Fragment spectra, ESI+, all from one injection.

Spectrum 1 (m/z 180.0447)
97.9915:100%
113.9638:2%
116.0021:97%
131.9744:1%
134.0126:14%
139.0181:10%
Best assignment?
Likely calcium adduct ion: CaC6H10N3O+. Eluted at 7.2 min.

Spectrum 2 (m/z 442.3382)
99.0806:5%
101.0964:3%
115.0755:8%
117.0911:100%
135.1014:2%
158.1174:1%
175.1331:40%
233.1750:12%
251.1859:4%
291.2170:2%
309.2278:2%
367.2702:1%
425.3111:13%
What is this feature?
[M+NH4]+ of C21H44O8; best candidate, uncertain: PPG (7), CC(O)COC(C)COC(C)COC(C)COC(C)COC(C)COC(C)CO. Class: Organooxygen compounds. Eluted at 7.0 min.
Ranked candidates for C21H44O8 [M+NH4]+: PPG (7), CC(O)COC(C)COC(C)COC(C)COC(C)COC(C)COC(C)CO 0.67; CC(O)COCC(C)OCC(C)OCC(C)OCC(C)OCC(C)OCC(C)O 0.04; none of these 0.29
Peaks: 99.0806 C6H11O+; 115.0755 C6H11O2+; 117.0911 C6H13O2+; 175.1331 C9H19O3+; 233.1750 C12H25O4+; 251.1859 C12H27O5+; 425.3111 C21H45O8+ (NH3 lost)

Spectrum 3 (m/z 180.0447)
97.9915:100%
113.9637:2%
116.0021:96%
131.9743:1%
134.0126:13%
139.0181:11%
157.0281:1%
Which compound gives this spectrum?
Likely calcium adduct ion: CaC6H10N3O+. Eluted at 7.1 min.

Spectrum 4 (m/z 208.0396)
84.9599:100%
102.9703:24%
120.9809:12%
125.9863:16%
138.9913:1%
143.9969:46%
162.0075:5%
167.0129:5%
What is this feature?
Likely calcium adduct ion: CaC7H10N3O2+. Eluted at 6.9 min.

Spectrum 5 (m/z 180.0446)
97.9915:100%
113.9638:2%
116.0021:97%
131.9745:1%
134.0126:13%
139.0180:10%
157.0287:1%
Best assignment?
Likely calcium adduct ion: CaC6H10N3O+. Eluted at 7.0 min.

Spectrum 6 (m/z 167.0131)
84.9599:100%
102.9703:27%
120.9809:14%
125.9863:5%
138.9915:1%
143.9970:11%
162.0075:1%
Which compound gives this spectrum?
Reads as inorganic or metal-containing ion. Eluted at 7.2 min.

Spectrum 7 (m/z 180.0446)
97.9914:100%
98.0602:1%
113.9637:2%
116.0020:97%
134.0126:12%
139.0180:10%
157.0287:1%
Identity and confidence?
Likely calcium adduct ion: CaC6H10N3O+. Eluted at 6.9 min.

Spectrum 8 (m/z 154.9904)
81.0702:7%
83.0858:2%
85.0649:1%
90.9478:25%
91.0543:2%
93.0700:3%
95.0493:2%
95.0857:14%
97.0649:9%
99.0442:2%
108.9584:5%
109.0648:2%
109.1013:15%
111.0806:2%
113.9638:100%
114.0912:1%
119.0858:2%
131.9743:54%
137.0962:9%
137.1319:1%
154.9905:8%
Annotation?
Likely iron adduct ion: FeC4H7N2O+. Eluted at 7.1 min.

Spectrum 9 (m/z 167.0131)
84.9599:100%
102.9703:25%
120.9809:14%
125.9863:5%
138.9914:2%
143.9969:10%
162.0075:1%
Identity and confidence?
Reads as inorganic or metal-containing ion. Eluted at 7.1 min.

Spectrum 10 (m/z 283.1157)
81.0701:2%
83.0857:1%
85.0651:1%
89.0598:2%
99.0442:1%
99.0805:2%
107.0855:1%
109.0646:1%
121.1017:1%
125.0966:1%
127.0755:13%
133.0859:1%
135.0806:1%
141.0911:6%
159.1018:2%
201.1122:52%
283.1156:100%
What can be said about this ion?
Tentative composition C12H20NaO6+. Eluted at 6.9 min.
Ranked candidates for C12H20O6 [M+Na]+: COC1(C)CC(OC(C)=O)OC(C)C1OC(C)=O 0.10; 2,2-bis(acetyloxymethyl)butyl acetate, CCC(COC(C)=O)(COC(C)=O)COC(C)=O 0.07; none of these 0.83
Peaks: 99.0805 C6H11O+; 127.0755 C7H11O2+; 141.0911 C8H13O2+; 201.1122 C10H17O4+ (C2H3NaO2 lost); 283.1156 precursor

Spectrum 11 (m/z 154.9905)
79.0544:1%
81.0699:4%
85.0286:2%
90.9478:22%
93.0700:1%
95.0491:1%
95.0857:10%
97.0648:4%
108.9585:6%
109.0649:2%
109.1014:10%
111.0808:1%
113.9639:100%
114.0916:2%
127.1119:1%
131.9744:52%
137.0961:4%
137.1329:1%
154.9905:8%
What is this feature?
Likely iron adduct ion: FeC4H7N2O+. Eluted at 6.7 min.

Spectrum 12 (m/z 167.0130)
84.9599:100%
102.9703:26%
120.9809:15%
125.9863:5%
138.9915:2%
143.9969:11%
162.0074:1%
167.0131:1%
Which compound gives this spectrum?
Reads as inorganic or metal-containing ion. Eluted at 7.0 min.

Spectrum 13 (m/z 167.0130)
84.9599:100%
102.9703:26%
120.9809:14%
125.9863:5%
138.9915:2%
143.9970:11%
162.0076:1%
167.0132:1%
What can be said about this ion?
Reads as inorganic or metal-containing ion. Eluted at 6.9 min.

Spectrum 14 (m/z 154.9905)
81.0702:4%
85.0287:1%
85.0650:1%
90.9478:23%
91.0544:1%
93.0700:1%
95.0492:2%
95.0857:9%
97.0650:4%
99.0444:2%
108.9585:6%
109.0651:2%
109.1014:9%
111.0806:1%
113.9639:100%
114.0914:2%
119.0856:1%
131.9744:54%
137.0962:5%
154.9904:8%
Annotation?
Likely iron adduct ion: FeC4H7N2O+. Eluted at 7.2 min.

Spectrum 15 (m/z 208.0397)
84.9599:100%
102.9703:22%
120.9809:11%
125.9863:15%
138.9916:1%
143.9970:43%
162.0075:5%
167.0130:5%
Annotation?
Likely calcium adduct ion: CaC7H10N3O2+. Eluted at 7.0 min.

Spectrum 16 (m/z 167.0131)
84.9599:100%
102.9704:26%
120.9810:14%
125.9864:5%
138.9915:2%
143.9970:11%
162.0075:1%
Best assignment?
Reads as inorganic or metal-containing ion. Eluted at 6.7 min.

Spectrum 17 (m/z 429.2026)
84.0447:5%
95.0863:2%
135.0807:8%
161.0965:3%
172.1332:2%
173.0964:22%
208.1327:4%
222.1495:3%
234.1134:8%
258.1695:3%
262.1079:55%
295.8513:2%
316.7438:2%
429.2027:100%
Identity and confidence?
Fragments with one fitting formula: 135.0807 C9H11O+, 84.0447 C4H6NO+. Formula: undetermined. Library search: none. Eluted at 7.1 min.

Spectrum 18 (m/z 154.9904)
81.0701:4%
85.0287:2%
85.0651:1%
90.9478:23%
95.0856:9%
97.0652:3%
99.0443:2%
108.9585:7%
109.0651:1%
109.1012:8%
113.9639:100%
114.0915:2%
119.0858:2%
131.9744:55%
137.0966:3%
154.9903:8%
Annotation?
Likely iron adduct ion: FeC4H7N2O+. Eluted at 7.0 min.

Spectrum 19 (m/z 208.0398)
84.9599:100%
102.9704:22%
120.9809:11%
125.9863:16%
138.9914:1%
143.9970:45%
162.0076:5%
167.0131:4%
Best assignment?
Likely calcium adduct ion: CaC7H10N3O2+. Eluted at 6.8 min.

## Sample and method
Mass spectrometer: Q Exactive
Study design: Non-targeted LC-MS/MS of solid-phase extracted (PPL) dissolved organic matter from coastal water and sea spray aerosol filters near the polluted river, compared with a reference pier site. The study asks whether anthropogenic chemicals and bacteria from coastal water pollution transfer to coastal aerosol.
Run type: blank
Project: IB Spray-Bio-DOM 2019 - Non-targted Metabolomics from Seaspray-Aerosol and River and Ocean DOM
